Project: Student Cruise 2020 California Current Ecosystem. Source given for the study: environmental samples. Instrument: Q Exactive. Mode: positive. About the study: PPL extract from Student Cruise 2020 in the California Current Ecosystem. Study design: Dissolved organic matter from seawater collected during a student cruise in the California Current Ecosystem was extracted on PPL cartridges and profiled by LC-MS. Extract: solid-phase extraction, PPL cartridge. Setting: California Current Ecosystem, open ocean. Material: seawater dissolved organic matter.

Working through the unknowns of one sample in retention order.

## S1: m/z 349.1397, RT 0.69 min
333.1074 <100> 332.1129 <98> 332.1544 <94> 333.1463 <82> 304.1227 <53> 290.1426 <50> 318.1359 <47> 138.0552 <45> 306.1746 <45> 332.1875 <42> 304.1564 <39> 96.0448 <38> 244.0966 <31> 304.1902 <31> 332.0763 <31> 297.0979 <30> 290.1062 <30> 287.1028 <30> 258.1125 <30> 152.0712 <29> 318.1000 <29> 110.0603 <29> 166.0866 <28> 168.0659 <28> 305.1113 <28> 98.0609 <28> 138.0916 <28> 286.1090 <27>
Best ion formula, uncertain: C17H21N2O6+.

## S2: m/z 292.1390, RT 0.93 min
274.1277 <100> 116.0711 <85> [C5H10NO2+] 130.0865 <73> [C6H12NO2+] 126.0551 <73> [C6H8NO2+] 156.0660 <50> [C7H10NO3+] 215.1030 <39> 87.0447 <34> [C4H7O2+] 98.0606 <34> [C5H8NO+] 224.0921 <27> [C11H14NO4+ (CH8O3 lost)] 148.0974 <25> [C6H14NO3+] 260.1110 <25> 84.0450 <25> [C4H6NO+] 228.1025 <24> 242.1023 <24> [C11H16NO5+ (CH6O2 lost)] 95.0497 <23> [C6H7O+] 114.0554 <23> [C5H8NO2+] 88.0763 <23> [C4H10NO+] 246.1124 <22> 260.1504 <22> 275.1035 <21> 242.1394 <20> 111.0445 <20> [C6H7O2+] 164.0703 <20> [C9H10NO2+] 110.0602 <20> [C6H8NO+] 178.0862 <19> [C10H12NO2+] 99.0446 <19> [C5H7O2+] 96.0452 <19> [C5H6NO+] 109.0654 <18> [C7H9O+]
Composition C12H22NO7+; not identified further.

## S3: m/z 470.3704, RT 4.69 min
453.3438 <100> [C24H45N4O4+ (NH3 lost)] 435.3333 <25> [C24H43N4O3+ (H2O + NH3 lost)] 209.1650 <21> [C12H21N2O+] 210.1490 <19> [C12H20NO2+] 100.1126 <18> [C6H14N+] 226.1914 <7> [C12H24N3O+] 336.2282 <7> 182.1541 <6> [C11H20NO+] 326.2802 <4>
Tentatively O=C1CCCCC(=O)NCCCCCCNC(=O)CCCCC(=O)NCCCCCCN1 (C24H44N4O4, [M+NH4]+). Likely class: Lactams.
Ranked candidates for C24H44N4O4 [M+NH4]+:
O=C1CCCCC(=O)NCCCCCCNC(=O)CCCCC(=O)NCCCCCCN1, p=0.68
other, p=0.32
